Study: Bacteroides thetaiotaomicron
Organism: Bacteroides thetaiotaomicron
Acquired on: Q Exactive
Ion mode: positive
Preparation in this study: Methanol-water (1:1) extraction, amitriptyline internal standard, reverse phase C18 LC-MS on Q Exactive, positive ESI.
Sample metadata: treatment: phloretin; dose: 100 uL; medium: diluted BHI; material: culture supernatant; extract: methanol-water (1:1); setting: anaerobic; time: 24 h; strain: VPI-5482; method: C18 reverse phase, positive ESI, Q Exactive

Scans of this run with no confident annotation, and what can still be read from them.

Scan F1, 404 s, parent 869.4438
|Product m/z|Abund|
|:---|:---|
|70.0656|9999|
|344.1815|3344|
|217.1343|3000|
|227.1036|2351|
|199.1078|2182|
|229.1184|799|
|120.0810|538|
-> C42H61N8O12+; most likely C42H60N8O12 as [M+H]+. No structure assigned.
Peaks: 344.1815: C15H26N3O6+; 229.1184: C10H17N2O4+; 217.1343: C13H17N2O+; 199.1078: C9H15N2O3+; 120.0810: C8H10N+; 70.0656: C4H8N+

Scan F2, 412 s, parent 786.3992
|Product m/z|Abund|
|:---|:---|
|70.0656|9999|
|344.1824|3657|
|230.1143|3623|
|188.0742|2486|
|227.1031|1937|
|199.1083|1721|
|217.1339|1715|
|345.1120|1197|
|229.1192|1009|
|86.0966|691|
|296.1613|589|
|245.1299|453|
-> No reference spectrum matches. No formula scored well. Low-mass fragments fit 86.0966 C5H12N+, 70.0656 C4H8N+.

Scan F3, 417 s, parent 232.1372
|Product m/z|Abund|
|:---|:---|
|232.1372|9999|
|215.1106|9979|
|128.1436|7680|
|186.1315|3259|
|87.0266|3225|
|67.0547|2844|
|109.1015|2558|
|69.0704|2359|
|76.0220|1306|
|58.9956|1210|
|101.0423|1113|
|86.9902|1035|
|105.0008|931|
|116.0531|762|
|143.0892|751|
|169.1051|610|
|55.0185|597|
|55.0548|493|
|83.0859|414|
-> Likely 2-heptyl-1,3-thiazolidine-4-carboxylic acid, CCCCCCCC1NC(C(=O)O)CS1 (C11H21NO2S, [M+H]+). Likely class: Carboxylic acids and derivatives.
Peaks: 232.1372: C11H22NO2S+ (precursor); 215.1106: C11H19O2S+ (NH3 lost); 186.1315: C10H20NS+ (CH2O2 lost); 169.1051: C10H17S+ (CH5NO2 lost); 143.0892: C8H15S+ (C3H7NO2 lost); 128.1436: C8H18N+; 116.0531: C5H10NS+; 109.1015: C8H13+; 105.0008: C3H5O2S+; 101.0423: C5H9S+; 87.0266: C4H7S+; 86.9902: C3H3OS+; 83.0859: C6H11+; 76.0220: C2H6NS+; 69.0704: C5H9+; 67.0547: C5H7+; 58.9956: C2H3S+; 55.0548: C4H7+; 55.0185: C3H3O+
Chance of each structure for C11H21NO2S [M+H]+: 2-heptyl-1,3-thiazolidine-4-carboxylic acid, CCCCCCCC1NC(C(=O)O)CS1 (71%); 2-heptan-3-yl-1,3-thiazolidine-4-carboxylic acid, CCCCC(CC)C1NC(C(=O)O)CS1 (3%); other (26%)
